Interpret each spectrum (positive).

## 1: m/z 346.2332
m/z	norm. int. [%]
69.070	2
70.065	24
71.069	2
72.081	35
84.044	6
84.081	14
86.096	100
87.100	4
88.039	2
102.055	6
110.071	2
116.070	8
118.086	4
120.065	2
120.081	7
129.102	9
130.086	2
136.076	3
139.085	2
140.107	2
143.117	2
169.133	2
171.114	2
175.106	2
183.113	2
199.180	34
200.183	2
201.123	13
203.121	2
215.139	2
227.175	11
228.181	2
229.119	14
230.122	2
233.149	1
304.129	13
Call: Tentatively Leu-Thr-Ile, CCC(C)C(NC(=O)C(NC(=O)C(N)CC(C)C)C(C)O)C(=O)O or a related isomer (C16H31N3O5, [M+H]+). Class: Polypeptides. Estimated probability 0.51. RT = 1.5 min.
Peak assignments: 229.119 C10H17N2O4+ (loss of C6H15NO); 227.175 C12H23N2O2+ (loss of C4H9NO3); 201.123 C9H17N2O3+ (loss of C7H15NO2); 199.180 C11H23N2O+ (loss of C5H9NO4); 129.102 C6H13N2O+; 120.081 C8H10N+; 118.086 C5H12NO2+; 116.070 C5H10NO2+; 102.055 C4H8NO2+; 86.096 C5H12N+; 84.081 C5H10N+; 84.044 C4H6NO+; 72.081 C4H10N+; 70.065 C4H8N+

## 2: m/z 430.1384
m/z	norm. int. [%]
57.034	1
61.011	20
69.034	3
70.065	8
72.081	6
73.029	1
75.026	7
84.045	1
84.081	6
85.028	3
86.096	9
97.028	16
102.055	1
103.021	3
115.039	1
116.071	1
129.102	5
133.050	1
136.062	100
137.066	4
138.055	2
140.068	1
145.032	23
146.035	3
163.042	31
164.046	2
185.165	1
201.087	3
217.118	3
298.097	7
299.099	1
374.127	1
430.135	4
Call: Likely formula C16H23N5O7S ([M+H]+, ion C16H24N5O7S+). Estimated probability 0.89. RT = 1.5 min.
Peak assignments: 430.135 C16H24N5O7S+ (precursor); 298.097 C11H16N5O3S+ (loss of C5H8O4); 163.042 C6H11O3S+; 145.032 C6H9O2S+; 136.062 C5H6N5+; 129.102 C6H13N2O+; 97.028 C5H5O2+; 86.096 C5H12N+; 84.081 C5H10N+; 75.026 C3H7S+; 72.081 C4H10N+; 70.065 C4H8N+; 61.011 C2H5S+
Candidates for C16H23N5O7S [M+H]+, with the chance of each: CSCC1OC(n2cnc3c(NC4OC(CO)C(O)C4O)ncnc32)C(O)C1O (in silico) (0.20); not listed (0.80)

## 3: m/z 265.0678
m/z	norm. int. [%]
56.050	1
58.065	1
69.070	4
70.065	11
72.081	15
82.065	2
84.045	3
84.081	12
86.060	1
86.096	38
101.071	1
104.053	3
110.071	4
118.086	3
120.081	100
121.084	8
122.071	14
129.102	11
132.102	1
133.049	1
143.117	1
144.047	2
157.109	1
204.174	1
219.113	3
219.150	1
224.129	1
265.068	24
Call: Low-mass fragments fit 86.096 C5H12N+, 84.081 C5H10N+. Commonly read as 86.096 (leucine or isoleucine immonium), though other structures fit. RT = 1.5 min

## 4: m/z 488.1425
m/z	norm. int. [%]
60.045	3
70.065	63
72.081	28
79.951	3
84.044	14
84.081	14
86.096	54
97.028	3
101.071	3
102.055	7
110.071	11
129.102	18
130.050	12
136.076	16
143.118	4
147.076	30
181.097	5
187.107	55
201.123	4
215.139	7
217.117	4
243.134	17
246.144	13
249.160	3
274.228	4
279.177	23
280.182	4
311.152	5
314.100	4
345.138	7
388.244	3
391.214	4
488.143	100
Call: Low-mass fragments fit 147.076 C5H11N2O3+, 143.118 C7H15N2O+, 130.050 C5H8NO3+, 102.055 C4H8NO2+, 101.071 C4H9N2O+, 86.096 C5H12N+, 84.081 C5H10N+, 84.044 C4H6NO+, 72.081 C4H10N+, 70.065 C4H8N+, 60.045 C2H6NO+. Commonly read as 86.096 (leucine or isoleucine immonium), 84.081 (lysine or pipecolate immonium), 84.044 (glutamate or glutamine fragment), though other structures fit. RT = 1.5 min

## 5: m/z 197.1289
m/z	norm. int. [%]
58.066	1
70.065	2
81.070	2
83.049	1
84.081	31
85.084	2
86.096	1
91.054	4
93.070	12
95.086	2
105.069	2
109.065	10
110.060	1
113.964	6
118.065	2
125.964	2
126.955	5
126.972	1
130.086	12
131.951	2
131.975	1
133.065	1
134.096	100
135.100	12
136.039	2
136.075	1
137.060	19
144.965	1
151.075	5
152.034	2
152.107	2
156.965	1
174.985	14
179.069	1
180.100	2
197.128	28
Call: Tentatively alpha-Amino-1H-pyrrole-1-hexanoic acid, NC(CCCCn1cccc1)C(=O)O (C10H16N2O2, [M+H]+). Estimated probability 0.60. RT = 1.5 min.
Peak assignments: 197.128 C10H17N2O2+ (precursor); 151.075 C9H11O2+ (loss of CH6N2); 137.060 C8H9O2+ (loss of C2H8N2); 134.096 C9H12N+ (loss of CH5NO2); 130.086 C6H12NO2+ (loss of C4H5N); 109.065 C7H9O+ (loss of C3H8N2O); 93.070 C7H9+ (loss of C3H8N2O2); 91.054 C7H7+ (loss of C3H10N2O2); 84.081 C5H10N+ (loss of C5H7NO2)
Candidates for C10H16N2O2 [M+H]+, with the chance of each: alpha-Amino-1H-pyrrole-1-hexanoic acid, NC(CCCCn1cccc1)C(=O)O (0.60); Amyclenomycin, NC1C=CC(CCC(N)C(=O)O)C=C1 (0.06); not listed (0.34)

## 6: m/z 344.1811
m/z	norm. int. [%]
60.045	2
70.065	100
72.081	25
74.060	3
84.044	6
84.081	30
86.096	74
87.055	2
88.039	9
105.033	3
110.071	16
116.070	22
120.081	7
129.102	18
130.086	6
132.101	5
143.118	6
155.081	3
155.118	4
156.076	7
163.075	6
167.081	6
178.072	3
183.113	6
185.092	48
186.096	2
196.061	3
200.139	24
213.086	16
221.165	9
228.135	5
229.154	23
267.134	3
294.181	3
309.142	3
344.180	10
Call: Tentatively Asp-Pro-Ile, CCC(C)C(NC(=O)C1CCCN1C(=O)C(N)CC(=O)O)C(=O)O or a related isomer (C15H25N3O6, [M+H]+). Estimated probability 0.52. RT = 1.5 min.
Peak assignments: 344.180 C15H26N3O6+ (precursor); 229.154 C11H21N2O3+ (loss of C4H5NO3); 228.135 C10H18N3O3+ (loss of C5H8O3); 221.165 C13H21N2O+ (loss of C2H5NO5); 213.086 C9H13N2O4+ (loss of C6H13NO2); 200.139 C9H18N3O2+ (loss of C6H8O4); 185.092 C8H13N2O3+ (loss of C7H13NO3); 183.113 C9H15N2O2+ (loss of C6H11NO4); 167.081 C8H11N2O2+ (loss of C7H15NO4); 163.075 C10H11O2+ (loss of C5H15N3O4); 156.076 C6H10N3O2+ (loss of C9H16O4); 155.118 C8H15N2O+ (loss of C7H11NO5); 143.118 C7H15N2O+; 132.101 C6H14NO2+; 130.086 C6H12NO2+; 129.102 C6H13N2O+; 120.081 C8H10N+; 116.070 C5H10NO2+; 110.071 C5H8N3+; 88.039 C3H6NO2+; 86.096 C5H12N+; 84.081 C5H10N+; 84.044 C4H6NO+; 72.081 C4H10N+; 70.065 C4H8N+
Candidates for C15H25N3O6 [M+H]+, with the chance of each: Asp-Pro-Ile, CCC(C)C(NC(=O)C1CCCN1C(=O)C(N)CC(=O)O)C(=O)O (0.24); Asp-Pro-Leu, CC(C)CC(NC(=O)C1CCCN1C(=O)C(N)CC(=O)O)C(=O)O (0.16); not listed (0.60)

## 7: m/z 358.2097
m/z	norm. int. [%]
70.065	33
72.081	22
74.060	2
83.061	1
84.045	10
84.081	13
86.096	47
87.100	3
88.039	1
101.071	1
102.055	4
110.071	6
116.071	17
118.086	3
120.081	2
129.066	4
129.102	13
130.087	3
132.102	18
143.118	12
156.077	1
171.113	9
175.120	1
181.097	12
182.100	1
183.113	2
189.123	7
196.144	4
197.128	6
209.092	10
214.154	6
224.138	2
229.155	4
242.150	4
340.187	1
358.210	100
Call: Best ion formula, uncertain: C18H29N3NaO3+. Another ion of the same compound would help confirm this. Estimated probability 0.75. RT = 1.6 min.
Peak assignments: 358.210 C18H29N3NaO3+ (precursor); 229.155 C11H21N2O3+ (loss of C7H8NNa); 214.154 C10H20N3O2+ (loss of C8H9NaO); 209.092 C10H13N2O3+ (loss of C8H16NNa); 197.128 C10H17N2O2+ (loss of C8H12NNaO); 196.144 C10H18N3O+ (loss of C8H11NaO2); 189.123 C8H17N2O3+ (loss of C10H12NNa); 181.097 C9H13N2O2+ (loss of C9H16NNaO); 171.113 C8H15N2O2+ (loss of C10H14NNaO); 143.118 C7H15N2O+; 132.102 C6H14NO2+; 130.087 C6H12NO2+; 129.102 C6H13N2O+; 129.066 C5H9N2O2+; 118.086 C5H12NO2+; 116.071 C5H10NO2+; 110.071 C5H8N3+; 102.055 C4H8NO2+; 86.096 C5H12N+; 84.081 C5H10N+; 84.045 C4H6NO+; 74.060 C3H8NO+; 72.081 C4H10N+; 70.065 C4H8N+

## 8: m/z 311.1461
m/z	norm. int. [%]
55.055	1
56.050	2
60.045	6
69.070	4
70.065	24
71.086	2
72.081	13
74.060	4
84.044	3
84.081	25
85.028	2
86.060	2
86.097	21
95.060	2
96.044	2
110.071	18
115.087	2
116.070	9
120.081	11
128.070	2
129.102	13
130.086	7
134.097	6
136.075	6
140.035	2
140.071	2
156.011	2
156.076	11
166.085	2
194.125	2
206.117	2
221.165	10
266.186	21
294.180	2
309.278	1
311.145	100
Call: Best ion formula, uncertain: C12H19N6O4+. This spectrum alone may not be enough to confirm it. Estimated probability 0.68. RT = 1.6 min.
Peak assignments: 311.145 C12H19N6O4+ (precursor); 221.165 C11H19N5+•; 156.076 C6H10N3O2+ (loss of C6H9N3O2); 140.071 C7H10NO2+ (loss of C5H9N5O2); 140.035 C6H6NO3+ (loss of C6H13N5O); 136.075 C8H10NO+ (loss of C4H9N5O3); 134.097 C9H12N+ (loss of C3H7N5O4); 130.086 C6H12NO2+ (loss of C6H7N5O2); 129.102 C6H13N2O+ (loss of C6H6N4O3); 128.070 C6H10NO2+ (loss of C6H9N5O2); 120.081 C8H10N+ (loss of C4H9N5O4); 116.070 C5H10NO2+ (loss of C7H9N5O2); 115.087 C5H11N2O+ (loss of C7H8N4O3); 110.071 C5H8N3+; 96.044 C5H6NO+; 95.060 C5H7N2+; 86.097 C5H12N+; 86.060 C4H8NO+; 85.028 C4H5O2+; 84.081 C5H10N+; 84.044 C4H6NO+; 74.060 C3H8NO+; 72.081 C4H10N+; 71.086 C5H11+; 70.065 C4H8N+; 69.070 C5H9+; 60.045 C2H6NO+; 56.050 C3H6N+; 55.055 C4H7+
Candidates for C6H9N3O2 [2M+H]+, with the chance of each: histidine, NC(Cc1c[nH]cn1)C(=O)O (0.30); not listed (0.70)

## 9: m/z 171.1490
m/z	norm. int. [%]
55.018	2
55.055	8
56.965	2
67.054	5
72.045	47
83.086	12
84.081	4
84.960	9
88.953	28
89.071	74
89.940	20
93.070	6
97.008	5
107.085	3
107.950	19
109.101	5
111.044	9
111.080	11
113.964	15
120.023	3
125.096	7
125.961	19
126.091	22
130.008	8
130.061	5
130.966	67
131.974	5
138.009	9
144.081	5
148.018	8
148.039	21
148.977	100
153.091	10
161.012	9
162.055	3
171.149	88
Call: Best ion formula, uncertain: C9H19N2O+. Some main peaks are unassigned, so the spectrum may be mixed. RT = 1.6 min

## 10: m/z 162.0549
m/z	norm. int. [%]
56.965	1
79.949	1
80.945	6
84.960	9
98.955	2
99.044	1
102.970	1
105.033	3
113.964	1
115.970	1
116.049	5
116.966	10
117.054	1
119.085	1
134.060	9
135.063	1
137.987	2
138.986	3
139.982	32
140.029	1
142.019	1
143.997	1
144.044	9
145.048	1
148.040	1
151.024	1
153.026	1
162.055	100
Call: Ion formula C9H8NO2+; adduct and structure open. Possibly formed in the source. RT = 1.6 min

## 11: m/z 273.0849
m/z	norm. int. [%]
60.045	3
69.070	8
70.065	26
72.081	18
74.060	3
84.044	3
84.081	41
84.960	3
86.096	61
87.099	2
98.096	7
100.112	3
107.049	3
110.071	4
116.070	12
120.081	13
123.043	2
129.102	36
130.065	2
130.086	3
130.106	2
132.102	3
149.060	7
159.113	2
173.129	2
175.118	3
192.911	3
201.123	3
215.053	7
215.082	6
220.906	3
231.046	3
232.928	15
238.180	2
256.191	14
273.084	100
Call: Low-mass fragments fit 132.102 C6H14NO2+, 120.081 C8H10N+, 116.070 C5H10NO2+, 98.096 C6H12N+, 86.096 C5H12N+, 84.081 C5H10N+, 84.044 C4H6NO+, 72.081 C4H10N+, 70.065 C4H8N+, 69.070 C5H9+. Commonly read as 120.081 (phenylalanine immonium), 86.096 (leucine or isoleucine immonium), 84.081 (lysine or pipecolate immonium), though other structures fit. RT = 1.6 min

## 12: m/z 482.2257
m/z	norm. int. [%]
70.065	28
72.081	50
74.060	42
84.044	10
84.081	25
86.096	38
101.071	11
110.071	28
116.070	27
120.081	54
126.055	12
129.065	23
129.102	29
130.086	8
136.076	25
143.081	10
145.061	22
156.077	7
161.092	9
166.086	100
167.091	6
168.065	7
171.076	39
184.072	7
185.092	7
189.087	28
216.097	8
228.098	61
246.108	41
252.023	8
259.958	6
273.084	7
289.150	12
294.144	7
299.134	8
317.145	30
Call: Low-mass fragments fit 171.076 C7H11N2O3+, 161.092 C6H13N2O3+, 145.061 C5H9N2O3+, 143.081 C6H11N2O2+, 130.086 C6H12NO2+, 129.065 C5H9N2O2+, 126.055 C6H8NO2+, 120.081 C8H10N+, 116.070 C5H10NO2+, 101.071 C4H9N2O+, 86.096 C5H12N+, 84.081 C5H10N+, 84.044 C4H6NO+, 74.060 C3H8NO+, 72.081 C4H10N+, 70.065 C4H8N+. Commonly read as 120.081 (phenylalanine immonium), 84.081 (lysine or pipecolate immonium), 70.065 (proline immonium), though other structures fit. RT = 1.6 min

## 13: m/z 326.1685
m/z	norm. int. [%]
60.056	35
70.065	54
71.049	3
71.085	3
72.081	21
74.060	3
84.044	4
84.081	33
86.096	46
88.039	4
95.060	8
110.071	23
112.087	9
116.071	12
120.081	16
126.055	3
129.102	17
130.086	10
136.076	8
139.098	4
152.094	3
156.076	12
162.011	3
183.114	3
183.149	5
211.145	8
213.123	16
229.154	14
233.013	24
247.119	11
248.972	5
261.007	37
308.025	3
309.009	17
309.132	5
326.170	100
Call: Best ion formula, uncertain: C15H24N3O5+. This scan alone may not settle the call. Estimated probability 0.74. RT = 1.6 min.
Peak assignments: 326.170 C15H24N3O5+ (precursor); 229.154 C11H21N2O3+ (loss of C4H3NO2); 213.123 C10H17N2O3+ (loss of C5H7NO2); 211.145 C11H19N2O2+ (loss of C4H5NO3); 183.149 C10H19N2O+ (loss of C5H5NO4); 183.114 C9H15N2O2+ (loss of C6H9NO3); 156.076 C6H10N3O2+ (loss of C9H14O3); 136.076 C8H10NO+ (loss of C7H14N2O4); 130.086 C6H12NO2+ (loss of C9H12N2O3); 129.102 C6H13N2O+ (loss of C9H11NO4); 126.055 C6H8NO2+; 120.081 C8H10N+; 116.071 C5H10NO2+; 112.087 C5H10N3+; 110.071 C5H8N3+; 95.060 C5H7N2+; 88.039 C3H6NO2+; 86.096 C5H12N+; 84.081 C5H10N+; 84.044 C4H6NO+; 74.060 C3H8NO+; 72.081 C4H10N+; 71.085 C5H11+; 71.049 C4H7O+; 70.065 C4H8N+

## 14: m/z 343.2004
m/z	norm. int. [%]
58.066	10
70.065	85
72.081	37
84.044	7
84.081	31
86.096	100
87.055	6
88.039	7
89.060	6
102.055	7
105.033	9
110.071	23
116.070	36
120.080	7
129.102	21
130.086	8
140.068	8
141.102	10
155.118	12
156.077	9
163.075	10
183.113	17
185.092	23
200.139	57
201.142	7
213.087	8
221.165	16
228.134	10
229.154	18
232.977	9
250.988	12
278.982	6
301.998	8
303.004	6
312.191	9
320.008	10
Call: Low-mass fragments fit 129.102 C6H13N2O+, 120.080 C8H10N+, 116.070 C5H10NO2+, 102.055 C4H8NO2+, 89.060 C4H9O2+, 88.039 C3H6NO2+, 87.055 C3H7N2O+, 86.096 C5H12N+, 84.081 C5H10N+, 84.044 C4H6NO+, 72.081 C4H10N+, 70.065 C4H8N+, 58.066 C3H8N+. Commonly read as 86.096 (leucine or isoleucine immonium), 84.081 (lysine or pipecolate immonium), 70.065 (proline immonium), though other structures fit. RT = 1.6 min

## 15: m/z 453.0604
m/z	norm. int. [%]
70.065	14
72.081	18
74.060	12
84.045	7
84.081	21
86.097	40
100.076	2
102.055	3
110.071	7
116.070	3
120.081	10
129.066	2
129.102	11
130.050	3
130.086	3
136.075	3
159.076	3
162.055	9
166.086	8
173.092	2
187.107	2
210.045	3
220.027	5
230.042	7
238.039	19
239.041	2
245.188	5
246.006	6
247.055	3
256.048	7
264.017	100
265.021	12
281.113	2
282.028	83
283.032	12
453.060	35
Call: Low-mass fragments fit 129.102 C6H13N2O+, 120.081 C8H10N+, 110.071 C5H8N3+, 86.097 C5H12N+, 84.081 C5H10N+, 84.045 C4H6NO+, 74.060 C3H8NO+, 72.081 C4H10N+, 70.065 C4H8N+. Commonly read as 86.097 (leucine or isoleucine immonium), 84.081 (lysine or pipecolate immonium), though other structures fit. RT = 1.6 min

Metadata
Sample origin: Mus musculus
Acquired on: Q Exactive
Preparation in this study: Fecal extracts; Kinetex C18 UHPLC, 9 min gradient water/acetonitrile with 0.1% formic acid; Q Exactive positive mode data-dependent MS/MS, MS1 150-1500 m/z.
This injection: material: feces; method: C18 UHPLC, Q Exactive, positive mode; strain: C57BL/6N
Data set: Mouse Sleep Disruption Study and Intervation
Tags: Sleep Disruption
